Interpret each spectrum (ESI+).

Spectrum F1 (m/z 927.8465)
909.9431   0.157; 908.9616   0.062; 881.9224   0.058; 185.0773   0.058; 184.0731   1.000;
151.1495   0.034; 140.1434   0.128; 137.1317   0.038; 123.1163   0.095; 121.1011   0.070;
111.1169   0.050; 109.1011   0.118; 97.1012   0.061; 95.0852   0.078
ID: Small ions: 140.1434 C9H18N+, 123.1163 C9H15+, 121.1011 C9H13+, 109.1011 C8H13+, 97.1012 C7H13+, 95.0852 C7H11+. tR 4347 s.

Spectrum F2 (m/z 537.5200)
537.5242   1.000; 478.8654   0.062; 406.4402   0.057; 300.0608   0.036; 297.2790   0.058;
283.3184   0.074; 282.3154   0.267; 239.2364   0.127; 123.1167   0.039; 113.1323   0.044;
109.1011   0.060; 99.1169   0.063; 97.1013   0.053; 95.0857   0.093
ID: Small ions: 123.1167 C9H15+, 113.1323 C8H17+, 109.1011 C8H13+, 99.1169 C7H15+, 97.1013 C7H13+, 95.0857 C7H11+. tR 4352 s.

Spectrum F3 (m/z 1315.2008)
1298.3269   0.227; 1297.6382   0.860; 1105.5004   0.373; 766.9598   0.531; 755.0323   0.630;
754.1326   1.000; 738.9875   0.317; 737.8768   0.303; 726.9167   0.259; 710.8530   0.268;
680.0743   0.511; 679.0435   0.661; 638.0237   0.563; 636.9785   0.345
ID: Best ion formula, uncertain: C90H156NO4+. This ion alone may not settle the call. Much of the strong signal is not assigned to this ion. tR 4358 s.

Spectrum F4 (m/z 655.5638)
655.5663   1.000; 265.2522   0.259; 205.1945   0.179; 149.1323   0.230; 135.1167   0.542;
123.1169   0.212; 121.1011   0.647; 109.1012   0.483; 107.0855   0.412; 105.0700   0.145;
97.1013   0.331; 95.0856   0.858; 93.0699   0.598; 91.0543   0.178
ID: Likely formula C43H76O5 ([M+H-H2O]+, ion C43H75O4+). tR 4360 s.
Fragment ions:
  655.5663 precursor
  265.2522 C18H33O+
  205.1945 C15H25+
  149.1323 C11H17+
  135.1167 C10H15+
  123.1169 C9H15+
  121.1011 C9H13+
  109.1012 C8H13+
  107.0855 C8H11+
  105.0700 C8H9+
  97.1013 C7H13+
  95.0856 C7H11+
  93.0699 C7H9+
  91.0543 C7H7+

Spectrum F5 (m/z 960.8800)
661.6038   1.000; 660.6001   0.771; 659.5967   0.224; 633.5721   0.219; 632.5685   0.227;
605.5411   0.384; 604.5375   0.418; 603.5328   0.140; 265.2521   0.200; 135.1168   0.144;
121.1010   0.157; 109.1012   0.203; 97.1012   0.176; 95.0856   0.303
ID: Best ion formula, uncertain: C61H116NO6+. The selected precursor is its M+2 isotope peak. tR 4362 s.

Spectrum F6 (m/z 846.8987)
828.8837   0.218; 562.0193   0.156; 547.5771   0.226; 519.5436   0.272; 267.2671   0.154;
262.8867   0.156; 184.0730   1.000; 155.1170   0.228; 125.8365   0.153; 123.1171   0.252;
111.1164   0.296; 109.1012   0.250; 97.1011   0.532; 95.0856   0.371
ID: Small ions: 123.1171 C9H15+, 111.1164 C8H15+, 109.1012 C8H13+, 97.1011 C7H13+, 95.0856 C7H11+. tR 4363 s.

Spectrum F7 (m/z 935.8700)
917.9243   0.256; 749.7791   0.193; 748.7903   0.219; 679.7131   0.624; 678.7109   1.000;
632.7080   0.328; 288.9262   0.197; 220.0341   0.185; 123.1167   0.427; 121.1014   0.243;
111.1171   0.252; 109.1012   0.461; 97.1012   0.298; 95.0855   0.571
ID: Best ion formula, uncertain: C58H115N2O6+. tR 4364 s.
Fragment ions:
  749.7791 C50H101O3+ (loss of C8H14N2O3)
  748.7903 C50H102NO2+ (loss of C8H13NO4)
  678.7109 C45H92NO2+
  632.7080 C44H90N+
  123.1167 C9H15+
  121.1014 C9H13+
  111.1171 C8H15+
  109.1012 C8H13+
  97.1012 C7H13+
  95.0855 C7H11+

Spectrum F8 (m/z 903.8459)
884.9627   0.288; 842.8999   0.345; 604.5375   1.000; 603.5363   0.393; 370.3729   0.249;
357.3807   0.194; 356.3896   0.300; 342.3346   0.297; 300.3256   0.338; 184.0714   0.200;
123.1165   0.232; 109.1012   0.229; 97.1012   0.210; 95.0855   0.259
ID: Small ions: 123.1165 C9H15+, 109.1012 C8H13+, 97.1012 C7H13+, 95.0855 C7H11+. tR 4364 s.

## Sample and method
Species: Homo sapiens
Acquired on: LTQ Orbitrap Velos
Preparation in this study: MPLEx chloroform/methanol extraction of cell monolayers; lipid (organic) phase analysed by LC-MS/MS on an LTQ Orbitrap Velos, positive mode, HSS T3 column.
Time: 48 h
Treatment: icMERS-CoV infection
Method: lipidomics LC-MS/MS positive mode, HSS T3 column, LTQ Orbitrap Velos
Material: primary human airway epithelial cells
Project: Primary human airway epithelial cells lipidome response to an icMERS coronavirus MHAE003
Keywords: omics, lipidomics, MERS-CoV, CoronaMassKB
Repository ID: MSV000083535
